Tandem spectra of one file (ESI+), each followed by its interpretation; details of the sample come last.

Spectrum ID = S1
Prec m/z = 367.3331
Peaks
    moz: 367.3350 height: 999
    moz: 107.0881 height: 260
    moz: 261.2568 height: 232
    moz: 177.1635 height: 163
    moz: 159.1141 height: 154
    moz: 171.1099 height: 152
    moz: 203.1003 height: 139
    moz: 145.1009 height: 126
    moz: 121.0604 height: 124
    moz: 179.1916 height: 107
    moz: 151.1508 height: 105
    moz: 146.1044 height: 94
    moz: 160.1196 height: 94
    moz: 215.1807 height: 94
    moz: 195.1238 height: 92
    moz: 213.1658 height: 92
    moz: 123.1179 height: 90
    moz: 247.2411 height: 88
Tentative composition C27H43+. This scan alone may not settle the call. Retention 7.8 min.

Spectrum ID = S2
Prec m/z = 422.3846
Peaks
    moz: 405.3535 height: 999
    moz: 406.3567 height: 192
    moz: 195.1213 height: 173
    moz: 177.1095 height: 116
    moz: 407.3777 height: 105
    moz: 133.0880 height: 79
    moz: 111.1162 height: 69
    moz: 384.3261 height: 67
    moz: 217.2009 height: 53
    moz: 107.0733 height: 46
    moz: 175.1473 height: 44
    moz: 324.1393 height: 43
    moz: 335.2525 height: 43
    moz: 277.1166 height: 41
Tentative composition C23H52NO5+. This scan alone may not settle the call. Retention 7.6 min.

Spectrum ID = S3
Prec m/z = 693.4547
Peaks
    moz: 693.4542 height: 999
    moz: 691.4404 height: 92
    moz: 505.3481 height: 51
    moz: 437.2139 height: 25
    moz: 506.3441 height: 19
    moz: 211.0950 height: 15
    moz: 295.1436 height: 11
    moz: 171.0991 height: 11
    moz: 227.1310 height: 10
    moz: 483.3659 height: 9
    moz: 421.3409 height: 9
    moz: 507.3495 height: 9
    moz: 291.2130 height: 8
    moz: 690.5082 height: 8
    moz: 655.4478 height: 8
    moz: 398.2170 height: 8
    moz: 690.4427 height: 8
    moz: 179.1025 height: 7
Ion formula C37H66NaO10+; adduct and structure open. Class: Glycerolipids. This scan alone may not settle the call. (p = 0.94). Retention 8.1 min.

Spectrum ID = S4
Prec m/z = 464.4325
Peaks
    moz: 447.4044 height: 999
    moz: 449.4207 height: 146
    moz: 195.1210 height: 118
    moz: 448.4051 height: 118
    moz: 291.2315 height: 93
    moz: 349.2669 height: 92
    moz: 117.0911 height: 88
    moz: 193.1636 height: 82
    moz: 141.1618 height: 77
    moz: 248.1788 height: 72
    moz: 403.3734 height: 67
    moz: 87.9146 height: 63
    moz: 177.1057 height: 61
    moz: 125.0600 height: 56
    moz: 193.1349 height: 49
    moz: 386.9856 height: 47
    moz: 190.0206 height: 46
Mass differences fit NH3 to 447.4044. Likely formula C26H54O5 ([M+NH4]+, ion C26H58NO5+). This scan alone may not settle the call. (p = 0.71). Retention 8.4 min.
Structure candidates for C26H54O5 [M+NH4]+, most likely first: 2-[2-[2-(2-octadecoxyethoxy)ethoxy]ethoxy]ethanol, CCCCCCCCCCCCCCCCCCOCCOCCOCCOCCO: 0.31; something else: 0.69

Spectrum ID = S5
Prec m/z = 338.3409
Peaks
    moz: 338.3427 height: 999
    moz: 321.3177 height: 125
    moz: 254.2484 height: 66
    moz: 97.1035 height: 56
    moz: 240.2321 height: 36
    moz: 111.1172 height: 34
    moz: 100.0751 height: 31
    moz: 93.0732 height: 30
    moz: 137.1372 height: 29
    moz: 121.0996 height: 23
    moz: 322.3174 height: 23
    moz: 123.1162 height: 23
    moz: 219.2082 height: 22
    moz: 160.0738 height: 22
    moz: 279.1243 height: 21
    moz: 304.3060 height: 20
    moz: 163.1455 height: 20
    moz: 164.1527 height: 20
Ion formula C22H44NO+; adduct and structure open. Retention 8.3 min.

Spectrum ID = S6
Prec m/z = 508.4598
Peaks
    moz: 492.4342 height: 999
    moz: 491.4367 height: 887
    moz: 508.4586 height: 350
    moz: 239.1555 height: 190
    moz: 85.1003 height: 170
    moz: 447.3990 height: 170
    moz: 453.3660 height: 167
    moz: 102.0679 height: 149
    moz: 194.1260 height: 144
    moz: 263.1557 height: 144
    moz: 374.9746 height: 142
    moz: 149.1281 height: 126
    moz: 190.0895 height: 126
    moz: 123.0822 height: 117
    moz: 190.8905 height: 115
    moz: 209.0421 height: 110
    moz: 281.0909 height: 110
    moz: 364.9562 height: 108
Tentative composition C28H62NO6+. This scan alone may not settle the call. Retention 8.4 min.

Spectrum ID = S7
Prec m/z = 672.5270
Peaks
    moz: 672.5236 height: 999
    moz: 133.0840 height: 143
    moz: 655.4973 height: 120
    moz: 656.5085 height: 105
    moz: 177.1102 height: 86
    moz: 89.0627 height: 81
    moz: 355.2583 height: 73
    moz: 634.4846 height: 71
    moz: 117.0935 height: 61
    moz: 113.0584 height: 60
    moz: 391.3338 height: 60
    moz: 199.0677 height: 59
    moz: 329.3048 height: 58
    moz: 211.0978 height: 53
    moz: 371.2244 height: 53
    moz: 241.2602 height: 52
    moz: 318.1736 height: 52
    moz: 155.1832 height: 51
Mass differences fit NH3 to 655.4973. Tentative composition C34H74NO11+. This scan alone may not settle the call. Retention 7.1 min.

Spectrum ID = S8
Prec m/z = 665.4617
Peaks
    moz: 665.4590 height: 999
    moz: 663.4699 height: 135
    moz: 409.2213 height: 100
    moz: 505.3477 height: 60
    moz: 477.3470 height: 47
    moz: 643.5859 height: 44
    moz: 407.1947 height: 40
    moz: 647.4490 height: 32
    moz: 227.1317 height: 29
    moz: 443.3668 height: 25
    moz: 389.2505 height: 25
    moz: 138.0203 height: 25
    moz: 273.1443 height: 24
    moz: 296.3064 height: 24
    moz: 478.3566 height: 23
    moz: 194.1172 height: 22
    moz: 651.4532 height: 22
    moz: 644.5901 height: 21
Mass differences fit H2O to 647.4490. Tentative composition C36H66NaO9+. Another ion of the same compound would help confirm this. Retention 8.1 min.

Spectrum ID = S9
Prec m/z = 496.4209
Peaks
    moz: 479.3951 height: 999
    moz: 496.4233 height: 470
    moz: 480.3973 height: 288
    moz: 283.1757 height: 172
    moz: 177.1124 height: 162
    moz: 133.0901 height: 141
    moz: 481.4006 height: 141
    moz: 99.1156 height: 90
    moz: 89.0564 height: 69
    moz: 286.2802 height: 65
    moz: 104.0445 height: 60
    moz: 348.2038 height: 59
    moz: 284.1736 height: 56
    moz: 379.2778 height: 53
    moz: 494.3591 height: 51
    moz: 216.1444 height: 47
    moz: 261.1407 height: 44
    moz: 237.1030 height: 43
Mass differences fit NH3 to 479.3951. Tentative composition C26H58NO7+. Another ion of the same compound would help confirm this. (p = 0.80). Retention 7.2 min.

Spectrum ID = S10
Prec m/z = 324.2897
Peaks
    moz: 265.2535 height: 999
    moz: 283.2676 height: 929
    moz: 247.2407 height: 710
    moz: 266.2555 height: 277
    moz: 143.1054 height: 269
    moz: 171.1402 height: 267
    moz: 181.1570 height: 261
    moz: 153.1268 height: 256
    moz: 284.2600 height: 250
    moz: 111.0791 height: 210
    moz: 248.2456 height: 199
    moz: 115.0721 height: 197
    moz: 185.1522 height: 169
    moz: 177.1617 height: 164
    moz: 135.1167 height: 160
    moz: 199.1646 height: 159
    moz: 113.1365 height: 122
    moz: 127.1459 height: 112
Tentative composition C20H38NO2+. This scan alone may not settle the call. Retention 7.6 min.

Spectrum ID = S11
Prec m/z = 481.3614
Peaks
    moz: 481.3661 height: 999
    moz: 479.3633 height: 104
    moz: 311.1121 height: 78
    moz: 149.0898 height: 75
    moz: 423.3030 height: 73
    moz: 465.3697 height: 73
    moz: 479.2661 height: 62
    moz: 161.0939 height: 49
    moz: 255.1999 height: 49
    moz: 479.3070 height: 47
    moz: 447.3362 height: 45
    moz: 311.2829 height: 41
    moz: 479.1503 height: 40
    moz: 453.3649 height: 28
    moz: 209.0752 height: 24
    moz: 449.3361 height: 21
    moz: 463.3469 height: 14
Mass differences fit CO to 453.3649, CH4O to 449.3361. Retention 8.1 min.

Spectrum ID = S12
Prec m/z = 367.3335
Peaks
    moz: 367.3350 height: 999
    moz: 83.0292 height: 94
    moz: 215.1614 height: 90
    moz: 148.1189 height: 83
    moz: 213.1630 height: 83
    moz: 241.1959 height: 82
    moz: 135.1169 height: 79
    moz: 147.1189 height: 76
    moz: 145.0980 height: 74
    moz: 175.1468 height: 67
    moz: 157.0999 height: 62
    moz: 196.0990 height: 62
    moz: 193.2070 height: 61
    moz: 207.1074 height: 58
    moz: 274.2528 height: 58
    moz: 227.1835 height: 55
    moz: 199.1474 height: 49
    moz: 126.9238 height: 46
Tentative composition C27H43+. This scan alone may not settle the call. Retention 7.9 min.

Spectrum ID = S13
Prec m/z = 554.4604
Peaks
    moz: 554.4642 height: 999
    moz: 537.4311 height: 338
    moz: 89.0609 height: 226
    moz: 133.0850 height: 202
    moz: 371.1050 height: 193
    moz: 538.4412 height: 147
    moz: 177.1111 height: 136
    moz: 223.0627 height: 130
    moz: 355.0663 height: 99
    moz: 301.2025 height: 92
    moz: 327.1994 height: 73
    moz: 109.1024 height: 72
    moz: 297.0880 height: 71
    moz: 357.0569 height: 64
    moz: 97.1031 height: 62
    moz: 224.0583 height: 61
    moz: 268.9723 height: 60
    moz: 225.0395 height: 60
Mass differences fit NH3 to 537.4311. Ion formula C29H64NO8+; adduct and structure open. This scan alone may not settle the call. Retention 7.5 min.

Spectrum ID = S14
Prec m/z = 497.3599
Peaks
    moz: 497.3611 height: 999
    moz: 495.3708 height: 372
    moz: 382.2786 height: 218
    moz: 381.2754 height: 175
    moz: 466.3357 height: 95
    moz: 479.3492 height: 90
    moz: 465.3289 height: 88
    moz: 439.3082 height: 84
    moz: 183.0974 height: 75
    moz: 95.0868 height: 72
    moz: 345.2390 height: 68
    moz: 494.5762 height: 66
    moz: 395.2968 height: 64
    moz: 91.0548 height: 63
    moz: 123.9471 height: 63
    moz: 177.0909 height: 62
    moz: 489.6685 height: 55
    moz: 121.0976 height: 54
Mass differences fit H2O to 479.3492. Fragments with one fitting formula: 91.0548 C7H7+. Commonly read as 91.0548 (benzyl or tropylium), though other structures fit. Retention 7.7 min.

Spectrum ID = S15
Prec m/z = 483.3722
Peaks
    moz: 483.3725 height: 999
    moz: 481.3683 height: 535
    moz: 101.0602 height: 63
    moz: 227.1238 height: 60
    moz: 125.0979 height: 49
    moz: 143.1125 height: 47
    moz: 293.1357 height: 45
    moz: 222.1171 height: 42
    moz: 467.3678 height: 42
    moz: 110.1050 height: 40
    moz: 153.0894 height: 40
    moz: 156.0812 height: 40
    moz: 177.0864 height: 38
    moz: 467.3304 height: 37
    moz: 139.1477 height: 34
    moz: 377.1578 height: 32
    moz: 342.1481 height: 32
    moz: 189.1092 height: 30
Fragments with one fitting formula: 156.0812 C11H10N+, 139.1477 C10H19+, 101.0602 C5H9O2+. Retention 7.7 min.

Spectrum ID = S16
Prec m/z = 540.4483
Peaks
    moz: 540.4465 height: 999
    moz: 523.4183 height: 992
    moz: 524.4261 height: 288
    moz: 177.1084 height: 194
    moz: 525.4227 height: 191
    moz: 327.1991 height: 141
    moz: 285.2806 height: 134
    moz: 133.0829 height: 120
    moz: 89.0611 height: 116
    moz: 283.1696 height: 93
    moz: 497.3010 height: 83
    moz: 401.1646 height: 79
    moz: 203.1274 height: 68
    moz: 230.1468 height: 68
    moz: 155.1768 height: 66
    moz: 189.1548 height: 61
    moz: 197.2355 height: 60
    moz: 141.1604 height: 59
Tentative composition C28H62NO8+. Another ion of the same compound would help confirm this. (p = 0.63). Retention 7.2 min.

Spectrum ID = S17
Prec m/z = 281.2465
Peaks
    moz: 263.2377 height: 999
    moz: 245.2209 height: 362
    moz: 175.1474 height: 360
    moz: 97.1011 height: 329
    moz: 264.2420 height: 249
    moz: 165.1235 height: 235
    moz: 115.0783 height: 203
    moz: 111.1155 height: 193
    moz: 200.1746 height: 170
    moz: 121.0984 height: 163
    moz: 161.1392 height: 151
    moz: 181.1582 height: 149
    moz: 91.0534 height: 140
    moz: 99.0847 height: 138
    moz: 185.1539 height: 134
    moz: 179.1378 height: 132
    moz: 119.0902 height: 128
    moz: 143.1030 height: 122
Likely formula C18H32O2 ([M+H]+, ion C18H33O2+). Some main peaks are unassigned, so the spectrum may be mixed. Retention 7.2 min.

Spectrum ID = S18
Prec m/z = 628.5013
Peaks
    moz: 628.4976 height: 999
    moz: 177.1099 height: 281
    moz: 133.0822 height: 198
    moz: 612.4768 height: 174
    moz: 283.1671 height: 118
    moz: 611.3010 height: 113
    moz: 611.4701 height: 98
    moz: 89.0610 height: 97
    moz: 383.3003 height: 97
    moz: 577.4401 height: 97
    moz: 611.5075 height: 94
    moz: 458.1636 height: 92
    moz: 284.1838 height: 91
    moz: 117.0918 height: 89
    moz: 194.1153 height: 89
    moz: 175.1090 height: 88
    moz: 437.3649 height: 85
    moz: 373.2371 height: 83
Ion formula C32H70NO10+; adduct and structure open. This scan alone may not settle the call. Retention 7.2 min.

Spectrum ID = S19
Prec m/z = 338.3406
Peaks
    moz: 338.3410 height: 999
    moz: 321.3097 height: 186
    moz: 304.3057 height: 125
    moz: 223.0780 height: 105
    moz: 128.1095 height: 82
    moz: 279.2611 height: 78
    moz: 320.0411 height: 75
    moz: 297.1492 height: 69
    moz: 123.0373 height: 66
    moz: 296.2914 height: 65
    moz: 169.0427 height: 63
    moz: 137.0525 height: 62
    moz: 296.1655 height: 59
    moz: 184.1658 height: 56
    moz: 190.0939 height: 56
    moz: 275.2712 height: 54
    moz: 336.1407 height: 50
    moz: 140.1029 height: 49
Tentative composition C22H44NO+. Retention 8.3 min.

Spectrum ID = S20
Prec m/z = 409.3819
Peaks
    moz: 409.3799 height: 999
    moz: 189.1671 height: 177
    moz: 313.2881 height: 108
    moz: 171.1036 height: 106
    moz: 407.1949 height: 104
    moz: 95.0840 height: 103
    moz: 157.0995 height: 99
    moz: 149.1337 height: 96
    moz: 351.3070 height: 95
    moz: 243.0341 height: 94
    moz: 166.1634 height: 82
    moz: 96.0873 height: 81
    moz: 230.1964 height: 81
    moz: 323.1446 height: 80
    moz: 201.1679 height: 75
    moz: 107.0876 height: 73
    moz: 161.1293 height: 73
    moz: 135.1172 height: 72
Tentative composition C30H49+. The call may need more than this one scan. Retention 8.9 min.

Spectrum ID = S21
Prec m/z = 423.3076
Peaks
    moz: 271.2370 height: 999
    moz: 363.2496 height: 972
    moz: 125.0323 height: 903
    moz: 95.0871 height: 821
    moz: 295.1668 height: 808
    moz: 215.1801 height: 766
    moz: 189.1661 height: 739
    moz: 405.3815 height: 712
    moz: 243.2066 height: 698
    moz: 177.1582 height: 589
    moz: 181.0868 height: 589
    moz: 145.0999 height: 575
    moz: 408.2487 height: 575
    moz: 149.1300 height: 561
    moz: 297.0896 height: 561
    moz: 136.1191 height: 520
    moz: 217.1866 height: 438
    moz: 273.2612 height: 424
Tentative composition C23H44NaO5+. Another ion of the same compound would help confirm this. Retention 7.9 min.

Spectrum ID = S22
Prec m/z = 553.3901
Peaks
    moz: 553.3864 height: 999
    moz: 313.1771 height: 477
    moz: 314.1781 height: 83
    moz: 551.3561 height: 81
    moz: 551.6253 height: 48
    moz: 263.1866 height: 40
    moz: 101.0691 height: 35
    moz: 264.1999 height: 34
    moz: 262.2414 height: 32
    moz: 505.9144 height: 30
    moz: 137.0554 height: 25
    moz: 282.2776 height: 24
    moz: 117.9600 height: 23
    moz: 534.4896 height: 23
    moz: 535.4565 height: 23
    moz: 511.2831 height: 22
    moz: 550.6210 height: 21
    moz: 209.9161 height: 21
Tentatively vitamin e succinate, Cc1c(C)c2c(c(C)c1OC(=O)CCC(=O)O)CCC(C)(CCCC(C)CCCC(C)CCCC(C)C)O2 or a related isomer (C33H54O5, [M+Na]+). This scan alone may not settle the call. (p = 0.55). Retention 8.9 min.
Structure candidates for C33H54O5 [M+Na]+, most likely first: vitamin e succinate, Cc1c(C)c2c(c(C)c1OC(=O)CCC(=O)O)CCC(C)(CCCC(C)CCCC(C)CCCC(C)C)O2: 0.55; something else: 0.45

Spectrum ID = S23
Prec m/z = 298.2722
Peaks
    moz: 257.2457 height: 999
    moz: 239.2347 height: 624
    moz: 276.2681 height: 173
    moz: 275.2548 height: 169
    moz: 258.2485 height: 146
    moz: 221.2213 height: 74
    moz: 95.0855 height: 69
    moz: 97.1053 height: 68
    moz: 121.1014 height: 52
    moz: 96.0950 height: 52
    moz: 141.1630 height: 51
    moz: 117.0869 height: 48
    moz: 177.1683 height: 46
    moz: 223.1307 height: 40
Ion formula C18H36NO2+; adduct and structure open. This scan alone may not settle the call. Retention 7.5 min.

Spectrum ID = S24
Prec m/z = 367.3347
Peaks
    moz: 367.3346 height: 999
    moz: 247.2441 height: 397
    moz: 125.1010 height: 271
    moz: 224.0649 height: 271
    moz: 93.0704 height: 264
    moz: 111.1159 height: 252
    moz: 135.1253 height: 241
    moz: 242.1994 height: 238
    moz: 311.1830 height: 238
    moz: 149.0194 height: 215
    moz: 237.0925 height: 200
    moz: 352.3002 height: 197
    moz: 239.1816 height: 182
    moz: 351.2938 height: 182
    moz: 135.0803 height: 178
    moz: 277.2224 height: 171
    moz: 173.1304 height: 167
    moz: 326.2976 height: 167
Tentative composition C27H43+. This scan alone may not settle the call. Some main peaks are unassigned, so the spectrum may be mixed. Retention 7.8 min.

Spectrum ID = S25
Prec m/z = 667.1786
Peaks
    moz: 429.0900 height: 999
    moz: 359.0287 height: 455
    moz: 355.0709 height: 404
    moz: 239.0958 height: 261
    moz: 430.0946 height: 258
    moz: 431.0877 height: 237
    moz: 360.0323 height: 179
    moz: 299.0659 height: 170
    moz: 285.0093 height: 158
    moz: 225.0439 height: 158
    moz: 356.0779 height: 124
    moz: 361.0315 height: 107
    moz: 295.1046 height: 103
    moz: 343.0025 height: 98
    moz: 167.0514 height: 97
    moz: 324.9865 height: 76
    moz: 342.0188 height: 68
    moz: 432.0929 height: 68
Likely siloxane background ion. (p = 0.95). Retention 8.4 min.

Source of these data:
Organism or sample type: Homo sapiens
MS platform: maXis
Preparation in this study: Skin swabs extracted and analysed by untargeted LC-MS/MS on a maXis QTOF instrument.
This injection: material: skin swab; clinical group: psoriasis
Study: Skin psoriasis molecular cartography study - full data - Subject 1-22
